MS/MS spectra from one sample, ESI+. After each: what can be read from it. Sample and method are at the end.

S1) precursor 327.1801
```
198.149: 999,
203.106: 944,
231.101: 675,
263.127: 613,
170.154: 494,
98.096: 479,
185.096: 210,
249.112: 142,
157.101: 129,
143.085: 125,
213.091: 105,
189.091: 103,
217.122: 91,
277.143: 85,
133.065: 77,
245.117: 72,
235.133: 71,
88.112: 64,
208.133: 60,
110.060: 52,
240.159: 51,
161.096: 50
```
Tentative composition C17H27O6+. Some main peaks are unassigned, so the spectrum may be mixed. Retention 442 s.

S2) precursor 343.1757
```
201.091: 999,
233.117: 942 "C14H17O3+",
219.102: 893,
297.169: 655 "C16H25O5+ (CH2O2 lost)",
173.096: 634 "C12H13O+",
265.143: 585 "C15H21O4+ (C2H6O3 lost)",
283.154: 388 "C15H23O5+ (C2H4O2 lost)",
251.127: 382 "C14H19O4+ (C3H8O3 lost)",
159.081: 375 "C11H11O+",
279.122: 373 "C15H19O5+ (C2H8O2 lost)",
191.107: 345 "C12H15O2+",
293.138: 293 "C16H21O5+ (CH6O2 lost)",
261.112: 263 "C15H17O4+ (C2H10O3 lost)",
247.133: 244 "C15H19O3+ (C2H8O4 lost)",
177.091: 243 "C11H13O2+",
131.086: 211 "C10H11+",
205.122: 209 "C13H17O2+",
215.107: 204 "C14H15O2+",
223.133: 152 "C13H19O3+",
247.097: 130 "C14H15O4+ (C3H12O3 lost)",
145.101: 122 "C11H13+",
229.086: 116 "C14H13O3+"
```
Likely formula C17H26O7 ([M+H]+, ion C17H27O7+). Confidence 0.82. Retention 488 s.

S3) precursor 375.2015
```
275.127: 999 "C16H19O4+",
247.133: 571 "C15H19O3+",
215.107: 414,
243.101: 363 "C15H15O3+",
307.154: 263 "C17H23O5+ (CH8O3 lost)",
201.091: 233 "C13H13O2+",
173.096: 233 "C12H13O+",
225.091: 185,
233.117: 165,
197.096: 154 "C14H13O+",
187.112: 131 "C13H15O+",
257.117: 91 "C16H17O3+",
261.112: 75 "C15H17O4+",
183.080: 70 "C13H11O+",
155.085: 62 "C12H11+",
205.122: 56 "C13H17O2+",
339.181: 53 "C18H27O6+ (2 H2O lost)",
159.080: 51 "C11H11O+",
279.159: 49 "C16H23O4+ (C2H8O4 lost)",
293.138: 48 "C16H21O5+ (C2H10O3 lost)",
191.107: 44 "C12H15O2+",
229.122: 41 "C15H17O2+"
```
Likely formula C18H30O8 ([M+H]+, ion C18H31O8+). Confidence 0.88. Retention 421 s.

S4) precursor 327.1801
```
203.107: 999,
221.117: 846 "C13H17O3+",
189.091: 819,
263.127: 663 "C15H19O4+ (C2H8O2 lost)",
171.080: 655 "C12H11O+",
231.101: 632 "C14H15O3+ (C3H12O3 lost)",
185.096: 489,
161.096: 296 "C11H13O+",
217.122: 285 "C14H17O2+",
235.133: 226 "C14H19O3+ (C3H8O3 lost)",
245.117: 225 "C15H17O3+ (C2H10O3 lost)",
253.143: 218 "C14H21O4+ (C3H6O2 lost)",
143.085: 209 "C11H11+",
213.091: 177 "C14H13O2+",
147.080: 175 "C10H11O+",
277.143: 164 "C16H21O4+ (CH6O2 lost)",
157.101: 159 "C12H13+",
175.112: 155 "C12H15O+",
129.070: 135 "C10H9+",
193.122: 116 "C12H17O2+",
249.111: 98,
175.075: 96 "C11H11O2+"
```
Likely formula C17H26O6 ([M+H]+, ion C17H27O6+). Confidence 0.97. Retention 431 s.

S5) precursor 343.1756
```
261.112: 999 "C15H17O4+ (C2H10O3 lost)",
279.122: 893 "C15H19O5+ (C2H8O2 lost)",
219.102: 657,
201.091: 630,
233.117: 458 "C14H17O3+",
247.097: 401 "C14H15O4+ (C3H12O3 lost)",
251.128: 362 "C14H19O4+ (C3H8O3 lost)",
205.086: 353,
173.096: 254 "C12H13O+",
177.091: 215 "C11H13O2+",
283.153: 203 "C15H23O5+ (C2H4O2 lost)",
265.143: 199 "C15H21O4+ (C2H6O3 lost)",
159.081: 194 "C11H11O+",
229.086: 176 "C14H13O3+",
187.075: 152 "C12H11O2+",
237.111: 143 "C13H17O4+",
191.107: 134 "C12H15O2+",
145.065: 116 "C10H9O+",
131.086: 92 "C10H11+",
293.139: 89 "C16H21O5+ (CH6O2 lost)",
183.080: 86 "C13H11O+",
205.123: 83 "C13H17O2+"
```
Likely formula C17H26O7 ([M+H]+, ion C17H27O7+). Confidence 0.87. Retention 470 s.

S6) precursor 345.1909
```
203.106: 999,
263.127: 941 "C15H19O4+ (C2H10O3 lost)",
231.101: 811 "C14H15O3+",
185.096: 221 "C13H13O+",
249.112: 184 "C14H17O4+ (C3H12O3 lost)",
157.101: 119 "C12H13+",
277.143: 119 "C16H21O4+ (CH8O3 lost)",
213.091: 119 "C14H13O2+",
143.085: 112 "C11H11+",
189.091: 105 "C12H13O2+",
295.153: 100 "C16H23O5+ (CH6O2 lost)",
217.122: 93 "C14H17O2+",
133.065: 85 "C9H9O+",
245.117: 83 "C15H17O3+",
235.133: 66 "C14H19O3+",
171.080: 47 "C12H11O+",
161.096: 40 "C11H13O+",
105.070: 37,
175.111: 37,
129.070: 36,
159.080: 32,
161.059: 29
```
Likely formula C17H28O7 ([M+H]+, ion C17H29O7+). Confidence 0.88. Retention 442 s.

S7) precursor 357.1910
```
275.127: 999 "C16H19O4+ (C2H10O3 lost)",
247.133: 704 "C15H19O3+",
215.107: 584,
173.096: 448 "C12H13O+",
243.101: 391 "C15H15O3+",
257.117: 340 "C16H17O3+",
307.153: 334 "C17H23O5+ (CH6O2 lost)",
201.091: 306,
187.112: 270 "C13H15O+",
229.122: 258 "C15H17O2+",
225.091: 256 "C15H13O2+",
197.096: 241,
233.117: 208,
189.091: 192 "C12H13O2+",
221.117: 165 "C13H17O3+",
114.091: 142,
289.143: 142 "C17H21O4+ (CH8O3 lost)",
239.107: 135 "C16H15O2+",
183.080: 114 "C13H11O+",
169.101: 111 "C13H13+",
159.080: 104 "C11H11O+",
205.122: 103 "C13H17O2+"
```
Likely formula C18H28O7 ([M+H]+, ion C18H29O7+). Confidence 0.86. Retention 453 s.

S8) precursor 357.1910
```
289.143: 999 "C17H21O4+ (CH8O3 lost)",
215.107: 660,
275.128: 655 "C16H19O4+ (C2H10O3 lost)",
243.102: 404 "C15H15O3+",
247.132: 398 "C15H19O3+",
307.153: 388 "C17H23O5+ (CH6O2 lost)",
257.117: 342 "C16H17O3+",
173.096: 321 "C12H13O+",
229.122: 272 "C15H17O2+",
201.091: 267,
197.096: 264,
187.112: 261 "C13H15O+",
233.117: 240,
261.148: 219 "C16H21O3+ (C2H8O4 lost)",
211.113: 165 "C15H15O+",
159.081: 162 "C11H11O+",
265.143: 160 "C15H21O4+ (C3H8O3 lost)",
169.100: 148 "C13H13+",
225.092: 137,
189.091: 111 "C12H13O2+",
155.086: 108 "C12H11+",
205.124: 108
```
Likely formula C18H28O7 ([M+H]+, ion C18H29O7+). Confidence 0.83. Retention 440 s.

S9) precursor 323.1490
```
114.128: 999,
278.284: 681,
323.147: 512 "C17H23O6+ precursor",
231.102: 408 "C14H15O3+ (C3H8O3 lost)",
227.143: 381 "C16H19O+ (CH4O5 lost)",
291.122: 364 "C16H19O5+ (CH4O lost)",
85.065: 360 "C5H9O+",
255.138: 336,
263.128: 329 "C15H19O4+ (C2H4O2 lost)",
273.148: 329,
181.086: 288 "C10H13O3+",
305.174: 281,
245.117: 247 "C15H17O3+ (C2H6O3 lost)",
203.107: 246 "C13H15O2+",
249.111: 230 "C14H17O4+ (C3H6O2 lost)",
189.091: 216 "C12H13O2+",
213.091: 204 "C14H13O2+",
161.096: 196 "C11H13O+",
185.096: 190 "C13H13O+",
213.128: 186 "C15H17O+",
217.122: 186 "C14H17O2+",
259.096: 185 "C15H15O4+ (C2H8O2 lost)"
```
Tentative composition C17H23O6+. Confidence 0.81. Retention 457 s.
Candidates for C17H22O6 [M+H]+, with the chance of each: Tetraneurin A, C=C1C(=O)OC2C1CCC(COC(C)=O)C1(O)CCC(=O)C21C (0.20) | CC(=O)OCC1=C2C(O)CC(C)=CCCC3(C)OC3C2OC1=O (0.05) | CC(=O)OC1CC(C)(O)C2CC(=O)C(C)=C2C2OC(=O)C(C)C12 (0.04) | none of these (0.71)

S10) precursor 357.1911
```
247.133: 999 "C15H19O3+",
215.107: 723,
187.112: 348 "C13H15O+",
229.122: 279 "C15H17O2+",
275.127: 272 "C16H19O4+ (C2H10O3 lost)",
173.096: 261 "C12H13O+",
243.101: 221 "C15H15O3+",
205.122: 161 "C13H17O2+",
169.101: 157 "C13H13+",
261.112: 150 "C15H17O4+ (C3H12O3 lost)",
219.138: 145 "C14H19O2+",
145.101: 136 "C11H13+",
275.163: 114 "C17H23O3+ (CH6O4 lost)",
147.080: 112 "C10H11O+",
201.091: 112,
155.085: 111 "C12H11+",
293.138: 103 "C16H21O5+ (C2H8O2 lost)",
197.096: 99,
233.117: 92,
279.159: 75 "C16H23O4+ (C2H6O3 lost)",
189.091: 73 "C12H13O2+",
311.148: 70 "C16H23O6+ (C2H6O lost)"
```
Likely formula C18H28O7 ([M+H]+, ion C18H29O7+). Confidence 0.85. Retention 483 s.

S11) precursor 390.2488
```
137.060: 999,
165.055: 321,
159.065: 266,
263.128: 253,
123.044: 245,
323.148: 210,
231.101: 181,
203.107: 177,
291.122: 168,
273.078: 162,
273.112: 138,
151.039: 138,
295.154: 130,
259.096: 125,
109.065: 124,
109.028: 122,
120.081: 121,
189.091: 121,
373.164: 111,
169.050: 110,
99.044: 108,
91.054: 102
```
Fragments with one fitting formula: 169.050 C8H9O4+, 159.065 C7H11O4+, 123.044 C7H7O2+, 120.081 C8H10N+, 109.065 C7H9O+, 109.028 C6H5O2+, 99.044 C5H7O2+, 91.054 C7H7+. Retention 434 s.

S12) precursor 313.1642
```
189.091: 999,
221.117: 906 "C13H17O3+ (C3H8O3 lost)",
161.096: 354 "C11H13O+",
147.080: 298 "C10H11O+",
171.080: 162 "C12H11O+",
253.143: 154 "C14H21O4+ (C2H4O2 lost)",
217.086: 134 "C13H13O3+ (C3H12O3 lost)",
249.112: 129 "C14H17O4+ (C2H8O2 lost)",
179.107: 126 "C11H15O2+",
203.106: 121 "C13H15O2+",
193.122: 108 "C12H17O2+",
231.101: 87 "C14H15O3+ (C2H10O3 lost)",
119.085: 86 "C9H11+",
175.075: 81,
129.070: 79 "C10H9+",
143.085: 78 "C11H11+",
159.080: 50 "C11H11O+",
133.101: 46 "C10H13+",
207.101: 42 "C12H15O3+",
105.070: 39,
249.148: 39,
263.128: 37
```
Likely formula C16H24O6 ([M+H]+, ion C16H25O6+). Confidence 0.97. Retention 421 s.

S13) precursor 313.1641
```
189.091: 999,
221.117: 919 "C13H17O3+ (C3H8O3 lost)",
161.096: 361 "C11H13O+",
147.080: 300 "C10H11O+",
249.112: 197 "C14H17O4+ (C2H8O2 lost)",
253.143: 172 "C14H21O4+ (C2H4O2 lost)",
171.080: 124 "C12H11O+",
179.107: 120 "C11H15O2+",
193.122: 112 "C12H17O2+",
217.086: 94 "C13H13O3+ (C3H12O3 lost)",
119.085: 70 "C9H11+",
231.101: 64 "C14H15O3+ (C2H10O3 lost)",
203.106: 57 "C13H15O2+",
129.070: 50 "C10H9+",
143.085: 48 "C11H11+",
133.101: 42 "C10H13+",
105.070: 31,
267.122: 24,
263.127: 21
```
Likely formula C16H24O6 ([M+H]+, ion C16H25O6+). Confidence 0.97. Retention 427 s.

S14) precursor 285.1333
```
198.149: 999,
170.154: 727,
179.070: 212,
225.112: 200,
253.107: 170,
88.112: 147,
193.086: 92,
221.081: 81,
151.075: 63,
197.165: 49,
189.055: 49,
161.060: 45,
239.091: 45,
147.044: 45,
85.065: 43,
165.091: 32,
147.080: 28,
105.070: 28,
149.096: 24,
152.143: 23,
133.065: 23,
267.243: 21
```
Likely formula C14H20O6 ([M+H]+, ion C14H21O6+). Some main peaks are unassigned, so the spectrum may be mixed. Retention 486 s.

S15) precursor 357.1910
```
275.128: 999 "C16H19O4+ (C2H10O3 lost)",
247.133: 770 "C15H19O3+",
215.107: 570,
243.102: 478 "C15H15O3+",
173.096: 407 "C12H13O+",
201.091: 296,
225.091: 279 "C15H13O2+",
187.112: 250 "C13H15O+",
197.096: 223,
233.117: 181,
307.153: 168 "C17H23O5+ (CH6O2 lost)",
183.080: 148 "C13H11O+",
155.085: 111 "C12H11+",
257.117: 97 "C16H17O3+",
159.080: 84 "C11H11O+",
205.122: 76 "C13H17O2+",
145.101: 68 "C11H13+",
189.091: 61 "C12H13O2+",
169.101: 54 "C13H13+",
219.138: 53 "C14H19O2+",
261.112: 46 "C15H17O4+ (C3H12O3 lost)",
229.122: 45 "C15H17O2+"
```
Likely formula C18H28O7 ([M+H]+, ion C18H29O7+). Confidence 0.88. Retention 472 s.

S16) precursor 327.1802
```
203.106: 999,
231.101: 670 "C14H15O3+ (C3H12O3 lost)",
263.127: 604 "C15H19O4+ (C2H8O2 lost)",
185.096: 235,
249.112: 162 "C14H17O4+ (C3H10O2 lost)",
157.101: 138 "C12H13+",
143.085: 126 "C11H11+",
213.091: 114 "C14H13O2+",
189.091: 112,
277.143: 95 "C16H21O4+ (CH6O2 lost)",
217.122: 88 "C14H17O2+",
133.065: 82 "C9H9O+",
245.117: 72 "C15H17O3+ (C2H10O3 lost)",
235.133: 65 "C14H19O3+ (C3H8O3 lost)",
161.096: 54 "C11H13O+",
171.080: 52 "C12H11O+",
175.112: 44 "C12H15O+",
129.070: 44 "C10H9+",
105.070: 40 "C8H9+",
159.080: 36,
161.060: 32,
295.154: 28
```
Likely formula C17H26O6 ([M+H]+, ion C17H27O6+). Confidence 0.98. Retention 425 s.

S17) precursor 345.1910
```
203.106: 999,
263.127: 608 "C15H19O4+ (C2H10O3 lost)",
231.102: 579 "C14H15O3+",
185.096: 259 "C13H13O+",
235.133: 250 "C14H19O3+",
189.091: 179 "C12H13O2+",
249.112: 159 "C14H17O4+ (C3H12O3 lost)",
221.117: 156,
157.101: 139 "C12H13+",
217.122: 136 "C14H17O2+",
171.080: 118 "C12H11O+",
213.091: 118 "C14H13O2+",
161.096: 115 "C11H13O+",
245.117: 112 "C15H17O3+",
143.085: 110 "C11H11+",
277.143: 95 "C16H21O4+ (CH8O3 lost)",
175.112: 91 "C12H15O+",
133.065: 59 "C9H9O+",
267.159: 49 "C15H23O4+ (C2H6O3 lost)",
129.070: 47 "C10H9+",
105.070: 42 "C8H9+",
159.081: 37
```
Likely formula C17H28O7 ([M+H]+, ion C17H29O7+). Confidence 0.88. Retention 434 s.

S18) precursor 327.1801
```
203.106: 999,
231.102: 913 "C14H15O3+ (C3H12O3 lost)",
263.127: 834 "C15H19O4+ (C2H8O2 lost)",
249.112: 563 "C14H17O4+ (C3H10O2 lost)",
189.091: 550,
309.133: 510,
171.080: 471 "C12H11O+",
217.086: 399,
185.096: 391,
143.086: 317 "C11H11+",
277.107: 304,
199.075: 270,
163.075: 258 "C10H11O2+",
135.080: 255 "C9H11O+",
175.075: 255 "C11H11O2+",
161.096: 247 "C11H13O+",
259.096: 232,
195.101: 231 "C11H15O3+",
235.096: 227,
129.070: 210 "C10H9+",
221.117: 204 "C13H17O3+",
245.081: 194
```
Likely formula C17H26O6 ([M+H]+, ion C17H27O6+). Confidence 0.93. Retention 419 s.

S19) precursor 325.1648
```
233.117: 999 "C14H17O3+ (C3H8O3 lost)",
137.060: 810 "C8H9O2+",
114.128: 567,
205.122: 529 "C13H17O2+",
215.107: 483 "C14H15O2+",
280.300: 438,
247.133: 400 "C15H19O3+ (C2H6O3 lost)",
275.128: 400 "C16H19O4+ (CH6O2 lost)",
251.128: 337 "C14H19O4+ (C3H6O2 lost)",
167.071: 305 "C9H11O3+",
187.112: 280 "C13H15O+",
173.096: 266 "C12H13O+",
257.117: 253 "C16H17O3+ (CH8O3 lost)",
229.123: 242 "C15H17O2+ (C2H8O4 lost)",
177.091: 226 "C11H13O2+",
243.102: 185 "C15H15O3+ (C2H10O3 lost)",
127.075: 172 "C7H11O2+",
201.091: 160,
139.075: 152 "C8H11O2+",
275.164: 152,
109.065: 152 "C7H9O+",
293.138: 138 "C16H21O5+ (CH4O lost)"
```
Likely formula C17H24O6 ([M+H]+, ion C17H25O6+). Confidence 0.84. Retention 485 s.

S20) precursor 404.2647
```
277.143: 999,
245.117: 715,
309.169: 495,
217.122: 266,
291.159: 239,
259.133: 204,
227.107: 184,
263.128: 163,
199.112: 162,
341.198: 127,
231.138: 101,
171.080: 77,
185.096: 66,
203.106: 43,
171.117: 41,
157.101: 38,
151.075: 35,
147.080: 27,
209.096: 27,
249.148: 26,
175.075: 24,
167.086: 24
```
Likely formula C20H34O7 ([M+NH4]+, ion C20H38NO7+). Some main peaks are unassigned, so the spectrum may be mixed. Retention 474 s.

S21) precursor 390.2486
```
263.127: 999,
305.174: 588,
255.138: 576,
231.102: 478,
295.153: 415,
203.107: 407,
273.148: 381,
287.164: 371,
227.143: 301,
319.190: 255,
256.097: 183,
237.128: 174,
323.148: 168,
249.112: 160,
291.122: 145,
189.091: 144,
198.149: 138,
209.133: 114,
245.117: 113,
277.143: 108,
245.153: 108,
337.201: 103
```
Ranked ion formulas (unconfirmed): C19H36NO7+ 0.18. Retention 444 s.

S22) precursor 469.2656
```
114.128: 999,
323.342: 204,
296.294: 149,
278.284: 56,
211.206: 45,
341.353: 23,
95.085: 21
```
Fragments with one fitting formula: 114.128 C7H16N+. Ranked ion formulas (unconfirmed): C22H37N4O7+ 0.20. Retention 456 s.

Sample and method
Source given for the study: environmental samples
Instrument: Q Exactive
Run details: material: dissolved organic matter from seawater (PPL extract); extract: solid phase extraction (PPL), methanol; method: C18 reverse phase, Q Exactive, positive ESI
Title: Lab ETNP 2017 and 2018
Accession: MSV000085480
